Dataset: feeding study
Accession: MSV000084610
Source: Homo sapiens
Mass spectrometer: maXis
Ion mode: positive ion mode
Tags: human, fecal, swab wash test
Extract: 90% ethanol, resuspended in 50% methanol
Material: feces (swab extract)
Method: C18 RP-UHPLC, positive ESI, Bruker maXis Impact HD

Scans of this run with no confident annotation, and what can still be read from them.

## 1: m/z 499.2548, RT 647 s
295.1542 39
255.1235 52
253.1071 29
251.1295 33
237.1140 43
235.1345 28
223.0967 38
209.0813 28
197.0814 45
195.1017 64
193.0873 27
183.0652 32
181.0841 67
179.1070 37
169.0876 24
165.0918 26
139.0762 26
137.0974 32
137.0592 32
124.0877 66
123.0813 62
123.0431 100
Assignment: Tentative composition C23H40NaO10+.
Fragment ions: m/z 123.0431 C7H7O2+; m/z 123.0813 C8H11O+; m/z 137.0592 C8H9O2+; m/z 137.0974 C9H13O+; m/z 139.0762 C8H11O2+; m/z 165.0918 C10H13O2+; m/z 179.1070 C11H15O2+; m/z 181.0841 C8H14NaO3+; m/z 183.0652 C9H11O4+; m/z 193.0873 C11H13O3+; m/z 195.1017 C11H15O3+; m/z 197.0814 C10H13O4+; m/z 209.0813 C11H13O4+; m/z 223.0967 C12H15O4+; m/z 235.1345 C14H19O3+; m/z 237.1140 C13H17O4+; m/z 251.1295 C14H19O4+; m/z 253.1071 C13H17O5+; m/z 255.1235 C13H19O5+

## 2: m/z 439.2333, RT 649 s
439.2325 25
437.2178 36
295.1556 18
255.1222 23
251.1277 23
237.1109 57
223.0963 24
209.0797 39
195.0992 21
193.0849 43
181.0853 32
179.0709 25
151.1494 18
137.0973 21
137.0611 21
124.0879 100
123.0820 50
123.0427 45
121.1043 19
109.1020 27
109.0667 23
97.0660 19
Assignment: Fragments with one fitting formula: 151.1494 C11H19+, 137.0973 C9H13O+, 137.0611 C8H9O2+, 109.1020 C8H13+, 97.0660 C6H9O+.

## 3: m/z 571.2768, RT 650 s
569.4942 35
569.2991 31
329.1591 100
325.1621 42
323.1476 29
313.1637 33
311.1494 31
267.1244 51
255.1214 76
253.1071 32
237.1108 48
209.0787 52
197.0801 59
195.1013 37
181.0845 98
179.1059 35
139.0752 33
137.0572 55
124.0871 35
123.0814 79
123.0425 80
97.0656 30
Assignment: Fragments with one fitting formula: 123.0814 C8H11O+, 97.0656 C6H9O+.

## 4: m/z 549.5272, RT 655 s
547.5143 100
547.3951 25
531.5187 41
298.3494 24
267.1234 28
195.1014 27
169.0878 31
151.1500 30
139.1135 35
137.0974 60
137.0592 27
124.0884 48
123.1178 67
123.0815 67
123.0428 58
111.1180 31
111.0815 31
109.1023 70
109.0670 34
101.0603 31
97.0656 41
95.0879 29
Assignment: Mass differences fit H2O to 531.5187. Fragments with one fitting formula: 137.0974 C9H13O+, 123.1178 C9H15+, 123.0815 C8H11O+, 111.1180 C8H15+, 111.0815 C7H11O+, 109.1023 C8H13+.

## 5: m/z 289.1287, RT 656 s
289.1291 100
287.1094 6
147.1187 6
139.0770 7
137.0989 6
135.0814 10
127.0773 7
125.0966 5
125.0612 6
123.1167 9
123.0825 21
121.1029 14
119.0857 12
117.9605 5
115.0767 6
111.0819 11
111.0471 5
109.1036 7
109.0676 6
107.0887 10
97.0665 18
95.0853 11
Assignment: Mass differences fit C6H10O5 to 127.0773. Fragments with one fitting formula: 135.0814 C9H11O+, 123.1167 C9H15+, 119.0857 C9H11+, 115.0767 C6H11O2+, 95.0853 C7H11+.

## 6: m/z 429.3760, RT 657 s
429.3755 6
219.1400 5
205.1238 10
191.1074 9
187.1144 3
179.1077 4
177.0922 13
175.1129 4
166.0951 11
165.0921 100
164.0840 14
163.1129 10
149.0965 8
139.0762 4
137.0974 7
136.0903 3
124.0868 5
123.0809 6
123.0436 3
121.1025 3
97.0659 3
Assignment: Likely formula C29H48O2 ([M+H]+, ion C29H49O2+). Likely class: Prenol lipids.
Candidates for C29H48O2 [M+H]+, with the chance of each: C=C(C)CCCC(C)CCCC(C)CCCC1(C)CCc2c(C)c(O)c(C)c(C)c2O1: 30%; C=C(C)C(CCC(C)CCCC(C)C)CCC1(C)CCc2c(C)c(O)c(C)c(C)c2O1: 3%; none of these: 67%
Fragment ions: m/z 123.0809 C8H11O+; m/z 137.0974 C9H13O+; m/z 139.0762 C8H11O2+; m/z 149.0965 C10H13O+; m/z 163.1129 C11H15O+; m/z 165.0921 C10H13O2+; m/z 177.0922 C11H13O2+; m/z 191.1074 C12H15O2+; m/z 205.1238 C13H17O2+; m/z 219.1400 C14H19O2+; m/z 429.3755 C29H49O2+ (precursor)

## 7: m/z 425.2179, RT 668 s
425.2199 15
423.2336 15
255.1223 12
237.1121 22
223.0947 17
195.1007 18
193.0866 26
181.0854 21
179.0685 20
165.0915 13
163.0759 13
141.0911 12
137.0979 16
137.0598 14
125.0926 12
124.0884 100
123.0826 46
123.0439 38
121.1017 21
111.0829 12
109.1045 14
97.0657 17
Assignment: Fragments with one fitting formula: 121.1017 C9H13+, 97.0657 C6H9O+.

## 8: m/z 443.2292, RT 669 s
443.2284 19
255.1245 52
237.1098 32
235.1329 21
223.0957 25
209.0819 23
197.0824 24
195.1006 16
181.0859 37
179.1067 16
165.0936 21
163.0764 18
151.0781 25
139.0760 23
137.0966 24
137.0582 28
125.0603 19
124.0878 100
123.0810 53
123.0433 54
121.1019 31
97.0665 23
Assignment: Fragments with one fitting formula: 121.1019 C9H13+. Ranked ion formulas (unconfirmed): C23H31N4O5+ (score 0.09, explains 87%).

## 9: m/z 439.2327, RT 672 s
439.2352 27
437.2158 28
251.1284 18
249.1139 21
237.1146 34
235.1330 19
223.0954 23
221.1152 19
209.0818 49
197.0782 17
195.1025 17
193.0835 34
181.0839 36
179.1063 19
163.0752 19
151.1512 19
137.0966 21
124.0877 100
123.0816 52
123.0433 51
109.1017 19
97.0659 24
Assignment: Fragments with one fitting formula: 123.0816 C8H11O+, 109.1017 C8H13+, 97.0659 C6H9O+.

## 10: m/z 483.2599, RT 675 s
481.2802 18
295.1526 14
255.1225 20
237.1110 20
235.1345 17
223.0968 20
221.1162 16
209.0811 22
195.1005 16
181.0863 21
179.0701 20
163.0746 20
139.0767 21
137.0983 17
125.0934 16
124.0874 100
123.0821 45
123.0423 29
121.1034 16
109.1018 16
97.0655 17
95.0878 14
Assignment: Fragments with one fitting formula: 139.0767 C8H11O2+, 109.1018 C8H13+.

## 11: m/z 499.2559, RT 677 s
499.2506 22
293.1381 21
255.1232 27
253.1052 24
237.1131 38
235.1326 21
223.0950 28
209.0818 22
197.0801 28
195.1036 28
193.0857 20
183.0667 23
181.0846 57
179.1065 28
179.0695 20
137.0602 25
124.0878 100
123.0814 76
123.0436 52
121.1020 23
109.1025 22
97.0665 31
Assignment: Tentative composition C23H40NaO10+.
Fragment ions: m/z 109.1025 C8H13+; m/z 121.1020 C9H13+; m/z 123.0436 C7H7O2+; m/z 123.0814 C8H11O+; m/z 137.0602 C8H9O2+; m/z 179.1065 C11H15O2+; m/z 183.0667 C9H11O4+; m/z 193.0857 C11H13O3+; m/z 209.0818 C11H13O4+; m/z 237.1131 C13H17O4+; m/z 255.1232 C13H19O5+; m/z 293.1381 C14H22NaO5+; m/z 499.2506 C23H40NaO10+ (precursor)

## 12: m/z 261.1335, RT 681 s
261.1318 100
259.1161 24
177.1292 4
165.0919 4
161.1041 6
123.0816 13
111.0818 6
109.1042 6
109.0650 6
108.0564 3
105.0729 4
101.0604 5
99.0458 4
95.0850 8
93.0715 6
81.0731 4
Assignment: Tentative composition C12H21O6+.

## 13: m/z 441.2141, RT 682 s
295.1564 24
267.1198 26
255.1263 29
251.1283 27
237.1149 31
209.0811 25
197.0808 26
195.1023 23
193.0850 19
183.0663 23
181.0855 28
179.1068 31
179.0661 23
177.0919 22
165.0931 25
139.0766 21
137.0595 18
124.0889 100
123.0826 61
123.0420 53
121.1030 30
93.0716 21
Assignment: Mass differences fit C6H10O4 to 295.1564.

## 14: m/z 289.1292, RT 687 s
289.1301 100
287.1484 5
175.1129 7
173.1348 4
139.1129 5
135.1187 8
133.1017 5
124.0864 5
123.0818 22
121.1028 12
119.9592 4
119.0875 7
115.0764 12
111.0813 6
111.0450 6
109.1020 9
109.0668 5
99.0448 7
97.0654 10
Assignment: Mass differences fit C6H12O6 to 109.0668. Fragments with one fitting formula: 139.1129 C9H15O+, 123.0818 C8H11O+, 115.0764 C6H11O2+, 111.0813 C7H11O+, 111.0450 C6H7O2+, 109.1020 C8H13+.

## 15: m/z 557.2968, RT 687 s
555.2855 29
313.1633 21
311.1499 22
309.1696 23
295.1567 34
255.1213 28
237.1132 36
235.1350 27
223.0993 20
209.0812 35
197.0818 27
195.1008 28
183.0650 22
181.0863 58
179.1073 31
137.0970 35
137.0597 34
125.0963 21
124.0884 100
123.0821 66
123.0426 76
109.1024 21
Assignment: Fragments with one fitting formula: 137.0970 C9H13O+, 109.1024 C8H13+.

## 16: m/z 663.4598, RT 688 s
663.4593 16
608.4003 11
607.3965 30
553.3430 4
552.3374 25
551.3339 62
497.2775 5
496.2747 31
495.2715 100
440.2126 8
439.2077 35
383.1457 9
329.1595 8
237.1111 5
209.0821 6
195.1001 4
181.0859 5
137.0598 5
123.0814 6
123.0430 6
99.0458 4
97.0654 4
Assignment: [M+H]+ of C42H63O4P, probably Tris(2,4-di-tert-butylphenyl)phosphate, CC(C)(C)c1ccc(OP(=O)(Oc2ccc(C(C)(C)C)cc2C(C)(C)C)Oc2ccc(C(C)(C)C)cc2C(C)(C)C)c(C(C)(C)C)c1.

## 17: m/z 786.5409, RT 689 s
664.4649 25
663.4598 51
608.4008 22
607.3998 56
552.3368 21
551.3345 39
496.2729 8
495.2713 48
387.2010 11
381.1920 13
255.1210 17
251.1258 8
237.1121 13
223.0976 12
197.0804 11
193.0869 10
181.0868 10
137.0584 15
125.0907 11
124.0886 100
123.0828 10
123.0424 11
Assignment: No annotation.

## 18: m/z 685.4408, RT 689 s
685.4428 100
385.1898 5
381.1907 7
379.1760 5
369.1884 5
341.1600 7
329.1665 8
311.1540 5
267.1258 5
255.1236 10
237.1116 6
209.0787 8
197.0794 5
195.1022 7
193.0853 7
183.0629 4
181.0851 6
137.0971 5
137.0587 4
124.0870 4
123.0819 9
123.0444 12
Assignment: Fragments with one fitting formula: 137.0971 C9H13O+, 123.0819 C8H11O+.

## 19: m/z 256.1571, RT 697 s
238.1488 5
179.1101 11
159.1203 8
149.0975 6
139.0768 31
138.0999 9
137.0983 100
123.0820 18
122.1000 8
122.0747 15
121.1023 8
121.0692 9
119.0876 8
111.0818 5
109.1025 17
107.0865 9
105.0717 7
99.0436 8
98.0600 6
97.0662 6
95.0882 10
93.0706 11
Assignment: Fragments with one fitting formula: 149.0975 C10H13O+, 139.0768 C8H11O2+, 121.1023 C9H13+, 111.0818 C7H11O+, 109.1025 C8H13+, 107.0865 C8H11+, 97.0662 C6H9O+, 93.0706 C7H9+.

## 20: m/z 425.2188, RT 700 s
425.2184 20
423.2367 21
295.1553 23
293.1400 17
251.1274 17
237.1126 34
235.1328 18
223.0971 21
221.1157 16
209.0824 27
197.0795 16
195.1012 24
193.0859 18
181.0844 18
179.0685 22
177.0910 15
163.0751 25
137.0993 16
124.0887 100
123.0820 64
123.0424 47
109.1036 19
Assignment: Not annotated.

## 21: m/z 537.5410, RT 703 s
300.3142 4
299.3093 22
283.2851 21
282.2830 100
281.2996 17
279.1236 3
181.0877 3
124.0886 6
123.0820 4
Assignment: Tentative composition C34H69N2O2+. Some main peaks are unassigned, so the spectrum may be mixed.

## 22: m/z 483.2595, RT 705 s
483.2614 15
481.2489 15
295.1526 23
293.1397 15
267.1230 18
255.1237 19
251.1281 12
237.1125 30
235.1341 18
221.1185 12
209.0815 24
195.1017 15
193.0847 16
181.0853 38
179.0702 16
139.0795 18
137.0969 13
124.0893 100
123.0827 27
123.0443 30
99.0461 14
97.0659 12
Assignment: Fragments with one fitting formula: 137.0969 C9H13O+, 97.0659 C6H9O+.
